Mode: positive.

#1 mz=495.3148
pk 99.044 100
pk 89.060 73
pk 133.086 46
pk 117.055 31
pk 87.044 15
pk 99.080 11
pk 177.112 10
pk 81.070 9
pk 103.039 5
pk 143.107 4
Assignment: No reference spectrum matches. Formula: undetermined. Low-mass fragments fit 133.086 C6H13O3+, 117.055 C5H9O3+, 103.039 C4H7O3+, 99.080 C6H11O+, 99.044 C5H7O2+, 89.060 C4H9O2+, 87.044 C4H7O2+, 81.070 C6H9+. tR 6.4 min.

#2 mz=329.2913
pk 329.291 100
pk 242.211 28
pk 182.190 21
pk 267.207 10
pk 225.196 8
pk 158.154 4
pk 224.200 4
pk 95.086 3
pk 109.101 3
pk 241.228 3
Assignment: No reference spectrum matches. Candidate ion formulas, none certain: C17H37N4O2+ (82% of fragment height). Low-mass fragments fit 158.154 C9H20NO+, 109.101 C8H13+, 95.086 C7H11+. tR 6.1 min.

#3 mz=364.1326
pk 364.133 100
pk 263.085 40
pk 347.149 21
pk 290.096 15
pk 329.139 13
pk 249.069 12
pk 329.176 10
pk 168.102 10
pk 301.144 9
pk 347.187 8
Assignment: Ion C17H22N3O4S+, likely [M+H]+ of C17H21N3O4S; structure open. Confidence 0.81. tR 6.4 min.
Fragment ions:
- 168.102 C9H14NO2+
- 249.069 C12H13N2O2S+
- 263.085 C13H15N2O2S+
- 290.096 C14H16N3O2S+
- 364.133 C17H22N3O4S+ (precursor)

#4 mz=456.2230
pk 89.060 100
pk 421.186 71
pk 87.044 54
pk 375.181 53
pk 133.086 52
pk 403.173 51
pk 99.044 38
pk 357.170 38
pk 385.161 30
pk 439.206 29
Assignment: Ion formula probably C22H34NO9+. Confidence 0.84. tR 6.5 min.
Fragment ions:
- 87.044 C4H7O2+
- 89.060 C4H9O2+
- 99.044 C5H7O2+
- 133.086 C6H13O3+
- 357.170 C21H25O5+
- 375.181 C21H27O6+
- 421.186 C22H29O8+

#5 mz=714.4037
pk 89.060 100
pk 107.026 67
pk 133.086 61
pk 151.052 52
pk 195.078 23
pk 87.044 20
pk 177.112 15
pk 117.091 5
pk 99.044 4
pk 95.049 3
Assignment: Likely OCCOCCOCCOCCOCCOCCOCCOCCOCCOCCOCCOCCOCCOCCOCCCl (C30H61ClO15, [M+NH4]+). Confidence 0.71. tR 6.2 min.
Candidates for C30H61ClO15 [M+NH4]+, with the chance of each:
- OCCOCCOCCOCCOCCOCCOCCOCCOCCOCCOCCOCCOCCOCCOCCCl, p=0.71
- other, p=0.29
Fragment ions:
- 87.044 C4H7O2+
- 89.060 C4H9O2+ (*CCOCCO)
- 107.026 C4H8ClO+ (*CCOCCCl)
- 117.091 C6H13O2+
- 133.086 C6H13O3+ (*CCOCCOCCO)
- 151.052 C6H12ClO2+ (*CCOCCOCCCl)
- 177.112 C8H17O4+ (*CCOCCOCCOCCO)
- 195.078 C8H16ClO3+ (*CCOCCOCCOCCCl)

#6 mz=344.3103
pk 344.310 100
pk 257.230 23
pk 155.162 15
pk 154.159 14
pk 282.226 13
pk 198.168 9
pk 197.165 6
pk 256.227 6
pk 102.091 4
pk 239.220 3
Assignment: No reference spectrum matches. Formula: undetermined. Low-mass fragments fit 154.159 C10H20N+, 102.091 C5H12NO+. tR 6.1 min.

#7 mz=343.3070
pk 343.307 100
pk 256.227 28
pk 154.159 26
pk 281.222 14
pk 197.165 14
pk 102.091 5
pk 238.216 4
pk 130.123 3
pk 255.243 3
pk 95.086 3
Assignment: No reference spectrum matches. Candidate ion formulas, none certain: C18H39N4O2+ (91% of fragment height). If right, neutral C18H38N4O2, [M+H]+. Assuming C18H39N4O2+: peaks explained: 256.227 C15H30NO2+, 255.243 C15H31N2O+, 238.216 C15H28NO+, 197.165 C11H21N2O+, 154.159 C10H20N+, 130.123 C7H16NO+, 102.091 C5H12NO+, 95.086 C7H11+. tR 6.2 min.

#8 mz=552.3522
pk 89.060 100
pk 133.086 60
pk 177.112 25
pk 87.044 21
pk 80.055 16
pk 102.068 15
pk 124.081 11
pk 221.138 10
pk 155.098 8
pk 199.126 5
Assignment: Ion formula probably C30H50NO8+. This spectrum alone may not be enough to confirm it. Confidence 0.63. tR 6.4 min.
Fragment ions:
- 87.044 C4H7O2+

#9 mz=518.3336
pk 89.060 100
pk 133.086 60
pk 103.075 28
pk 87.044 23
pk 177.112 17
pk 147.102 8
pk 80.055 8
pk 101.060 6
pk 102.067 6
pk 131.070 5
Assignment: Ion formula probably C26H48NO9+. This spectrum alone may not be enough to confirm it. Confidence 0.59. tR 6.1 min.
Fragment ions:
- 87.044 C4H7O2+
- 89.060 C4H9O2+
- 101.060 C5H9O2+
- 103.075 C5H11O2+
- 131.070 C6H11O3+
- 133.086 C6H13O3+
- 147.102 C7H15O3+
- 177.112 C8H17O4+

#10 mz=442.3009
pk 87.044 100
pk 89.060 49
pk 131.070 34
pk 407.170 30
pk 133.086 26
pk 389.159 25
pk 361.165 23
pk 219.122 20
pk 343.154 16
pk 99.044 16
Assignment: Ion formula probably C20H44NO9+. Confidence 0.53. tR 6.1 min.
Fragment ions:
- 87.044 C4H7O2+
- 89.060 C4H9O2+
- 99.044 C5H7O2+
- 131.070 C6H11O3+
- 133.086 C6H13O3+
- 219.122 C10H19O5+

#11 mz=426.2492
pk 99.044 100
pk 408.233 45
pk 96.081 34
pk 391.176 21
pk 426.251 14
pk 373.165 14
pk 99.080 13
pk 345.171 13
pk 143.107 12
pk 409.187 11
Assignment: Ion formula probably C22H36NO7+. A better scan would help confirm this. Confidence 0.74. tR 6.2 min.
Fragment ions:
- 96.081 C6H10N+
- 99.044 C5H7O2+
- 99.080 C6H11O+
- 143.107 C8H15O2+
- 345.171 C20H25O5+
- 426.251 C22H36NO7+ (precursor)

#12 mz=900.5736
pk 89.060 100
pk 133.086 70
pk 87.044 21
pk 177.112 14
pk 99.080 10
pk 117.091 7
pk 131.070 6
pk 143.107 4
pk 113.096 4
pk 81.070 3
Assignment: Ion formula probably C40H86NO20+. Confidence 0.51. tR 6.2 min.
Fragment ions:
- 87.044 C4H7O2+
- 89.060 C4H9O2+
- 99.080 C6H11O+
- 113.096 C7H13O+
- 117.091 C6H13O2+
- 131.070 C6H11O3+
- 133.086 C6H13O3+
- 143.107 C8H15O2+
- 177.112 C8H17O4+

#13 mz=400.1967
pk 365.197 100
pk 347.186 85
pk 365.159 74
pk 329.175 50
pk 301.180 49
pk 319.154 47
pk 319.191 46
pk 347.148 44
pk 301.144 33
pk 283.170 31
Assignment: Ion C19H30NO8+, likely [M+NH4]+ of C19H26O8; structure open. Confidence 0.95. tR 6.3 min.
Fragment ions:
- 301.144 C18H21O4+
- 319.154 C18H23O5+
- 347.148 C19H23O6+
- 365.159 C19H25O7+

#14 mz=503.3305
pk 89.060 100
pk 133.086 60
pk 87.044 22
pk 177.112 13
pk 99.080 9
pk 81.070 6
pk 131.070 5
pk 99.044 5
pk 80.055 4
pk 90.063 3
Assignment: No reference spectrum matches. Formula: undetermined. Low-mass fragments fit 133.086 C6H13O3+, 99.080 C6H11O+, 89.060 C4H9O2+, 87.044 C4H7O2+, 81.070 C6H9+. tR 6.3 min.

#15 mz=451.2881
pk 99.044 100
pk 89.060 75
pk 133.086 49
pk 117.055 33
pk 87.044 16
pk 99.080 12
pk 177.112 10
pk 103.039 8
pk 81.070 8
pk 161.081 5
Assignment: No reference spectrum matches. Formula: undetermined. Low-mass fragments fit 161.081 C7H13O4+, 133.086 C6H13O3+, 117.055 C5H9O3+, 103.039 C4H7O3+, 99.080 C6H11O+, 99.044 C5H7O2+, 89.060 C4H9O2+, 87.044 C4H7O2+, 81.070 C6H9+. tR 6.3 min.

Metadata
Source given for the study: environmental samples
Mass spectrometer: Q Exactive
Study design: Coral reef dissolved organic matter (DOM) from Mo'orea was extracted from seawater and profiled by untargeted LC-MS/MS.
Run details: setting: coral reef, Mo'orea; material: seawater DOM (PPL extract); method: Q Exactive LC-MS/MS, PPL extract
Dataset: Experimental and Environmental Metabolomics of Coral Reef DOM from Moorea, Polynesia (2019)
